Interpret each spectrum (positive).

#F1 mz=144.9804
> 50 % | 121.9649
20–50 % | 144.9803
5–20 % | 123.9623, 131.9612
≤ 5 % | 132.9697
Likely inorganic or metal-containing ion. RT 12.3 min.

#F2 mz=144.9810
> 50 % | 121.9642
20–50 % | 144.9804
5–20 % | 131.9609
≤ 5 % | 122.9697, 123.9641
Likely inorganic or metal-containing ion. RT 11.8 min.

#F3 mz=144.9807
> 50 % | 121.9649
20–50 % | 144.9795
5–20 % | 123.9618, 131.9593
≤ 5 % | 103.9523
Likely inorganic or metal-containing ion. RT 12.1 min.

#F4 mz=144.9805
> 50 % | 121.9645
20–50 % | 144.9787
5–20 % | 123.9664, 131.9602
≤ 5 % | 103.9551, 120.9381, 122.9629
Likely inorganic or metal-containing ion. RT 12.0 min.

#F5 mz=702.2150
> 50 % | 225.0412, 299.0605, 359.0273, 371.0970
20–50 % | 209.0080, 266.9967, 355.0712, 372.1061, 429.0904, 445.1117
Likely siloxane background ion. A better scan would help confirm this. RT 12.1 min.

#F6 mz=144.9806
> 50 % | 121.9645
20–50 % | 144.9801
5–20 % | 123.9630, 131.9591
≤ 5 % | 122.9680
Likely inorganic or metal-containing ion. RT 12.2 min.

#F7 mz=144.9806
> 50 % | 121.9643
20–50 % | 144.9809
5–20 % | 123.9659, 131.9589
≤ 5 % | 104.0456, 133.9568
Likely inorganic or metal-containing ion. RT 11.9 min.

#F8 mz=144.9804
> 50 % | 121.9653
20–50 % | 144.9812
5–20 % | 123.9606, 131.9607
Likely inorganic or metal-containing ion. A better scan would help confirm this. RT 12.2 min.

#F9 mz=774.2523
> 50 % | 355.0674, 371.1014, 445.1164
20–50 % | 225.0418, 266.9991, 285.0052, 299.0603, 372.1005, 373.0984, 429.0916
Likely siloxane background ion. A better scan would help confirm this. RT 12.3 min.

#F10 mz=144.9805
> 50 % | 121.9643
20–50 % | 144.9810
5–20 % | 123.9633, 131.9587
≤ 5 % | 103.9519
Likely inorganic or metal-containing ion. RT 12.1 min.

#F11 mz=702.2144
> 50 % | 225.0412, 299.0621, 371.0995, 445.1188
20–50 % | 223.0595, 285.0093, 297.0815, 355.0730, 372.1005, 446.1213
Likely siloxane background ion. A better scan would help confirm this. RT 12.0 min.

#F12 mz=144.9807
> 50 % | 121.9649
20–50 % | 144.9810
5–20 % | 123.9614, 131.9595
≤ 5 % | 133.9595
Likely inorganic or metal-containing ion. RT 11.9 min.

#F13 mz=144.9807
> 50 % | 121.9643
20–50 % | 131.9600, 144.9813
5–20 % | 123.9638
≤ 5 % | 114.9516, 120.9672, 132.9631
Likely inorganic or metal-containing ion. RT 11.9 min.

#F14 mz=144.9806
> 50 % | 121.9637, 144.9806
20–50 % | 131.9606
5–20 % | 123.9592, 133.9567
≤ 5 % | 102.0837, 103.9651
Likely inorganic or metal-containing ion. RT 12.2 min.

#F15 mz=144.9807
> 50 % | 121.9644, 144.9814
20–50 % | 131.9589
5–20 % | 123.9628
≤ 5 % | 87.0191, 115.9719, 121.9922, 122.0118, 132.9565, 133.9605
Likely inorganic or metal-containing ion. RT 11.8 min.

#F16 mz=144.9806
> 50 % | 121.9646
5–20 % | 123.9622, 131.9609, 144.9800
Likely inorganic or metal-containing ion. RT 12.0 min.

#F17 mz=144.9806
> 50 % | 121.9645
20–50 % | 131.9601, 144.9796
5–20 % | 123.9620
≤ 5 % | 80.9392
Likely inorganic or metal-containing ion. RT 12.2 min.

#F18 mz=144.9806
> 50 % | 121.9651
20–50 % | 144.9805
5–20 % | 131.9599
Likely inorganic or metal-containing ion. A better scan would help confirm this. RT 12.1 min.

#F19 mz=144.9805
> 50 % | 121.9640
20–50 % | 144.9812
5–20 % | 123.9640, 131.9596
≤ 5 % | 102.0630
Likely inorganic or metal-containing ion. RT 12.0 min.

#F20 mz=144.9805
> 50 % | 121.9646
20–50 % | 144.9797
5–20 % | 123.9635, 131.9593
Likely inorganic or metal-containing ion. RT 12.0 min.

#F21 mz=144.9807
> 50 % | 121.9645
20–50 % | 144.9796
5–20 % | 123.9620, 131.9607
Likely inorganic or metal-containing ion. RT 12.0 min.

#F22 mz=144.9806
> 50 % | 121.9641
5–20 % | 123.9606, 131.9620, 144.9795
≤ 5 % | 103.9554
Likely inorganic or metal-containing ion. RT 12.0 min.

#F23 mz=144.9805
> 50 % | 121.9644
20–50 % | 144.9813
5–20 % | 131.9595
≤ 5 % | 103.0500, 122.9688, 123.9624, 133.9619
Likely inorganic or metal-containing ion. RT 12.1 min.

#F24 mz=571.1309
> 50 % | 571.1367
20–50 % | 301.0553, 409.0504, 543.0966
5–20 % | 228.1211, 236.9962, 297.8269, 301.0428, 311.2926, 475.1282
Precursor loses C2H4 to 543.0966. Formula candidates: C28H24N2NaO10+ (score 0.11, explains 55%). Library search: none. RT 11.9 min.

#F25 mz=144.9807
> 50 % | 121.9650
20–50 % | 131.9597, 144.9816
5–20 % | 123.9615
Likely inorganic or metal-containing ion. RT 12.2 min.

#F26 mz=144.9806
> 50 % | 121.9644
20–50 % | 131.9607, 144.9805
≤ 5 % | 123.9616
Likely inorganic or metal-containing ion. RT 12.3 min.

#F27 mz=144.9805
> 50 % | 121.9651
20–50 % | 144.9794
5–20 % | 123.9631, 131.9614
Likely inorganic or metal-containing ion. RT 12.0 min.

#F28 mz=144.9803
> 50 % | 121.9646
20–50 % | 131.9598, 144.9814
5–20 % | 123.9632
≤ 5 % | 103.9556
Likely inorganic or metal-containing ion. RT 12.2 min.

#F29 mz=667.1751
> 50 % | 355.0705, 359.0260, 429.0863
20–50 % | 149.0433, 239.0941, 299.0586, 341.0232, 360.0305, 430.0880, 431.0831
Likely siloxane background ion. RT 12.1 min.

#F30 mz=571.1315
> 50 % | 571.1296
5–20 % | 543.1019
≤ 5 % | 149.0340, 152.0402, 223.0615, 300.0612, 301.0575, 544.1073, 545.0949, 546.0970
Precursor loses C2H4 to 543.1019. No confident formula. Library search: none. RT 11.9 min.

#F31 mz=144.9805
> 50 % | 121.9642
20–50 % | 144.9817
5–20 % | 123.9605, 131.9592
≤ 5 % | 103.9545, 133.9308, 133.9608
Likely inorganic or metal-containing ion. RT 11.8 min.

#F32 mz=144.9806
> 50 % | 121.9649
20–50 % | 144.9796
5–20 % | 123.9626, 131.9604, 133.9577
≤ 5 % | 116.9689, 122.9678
Likely inorganic or metal-containing ion. RT 12.0 min.

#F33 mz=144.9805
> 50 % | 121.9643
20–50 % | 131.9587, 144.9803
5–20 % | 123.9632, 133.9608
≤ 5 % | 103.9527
Likely inorganic or metal-containing ion. RT 12.1 min.

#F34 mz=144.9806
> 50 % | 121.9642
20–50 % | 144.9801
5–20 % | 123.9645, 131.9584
Likely inorganic or metal-containing ion. RT 11.9 min.

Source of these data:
Sample origin: Citrus sinensis
Mass spectrometer: maXis 4G
Study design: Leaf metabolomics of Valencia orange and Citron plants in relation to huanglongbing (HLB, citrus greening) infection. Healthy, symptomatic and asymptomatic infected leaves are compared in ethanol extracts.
Extract: ethanol
Strain: Valencia orange
Material: leaf
Title: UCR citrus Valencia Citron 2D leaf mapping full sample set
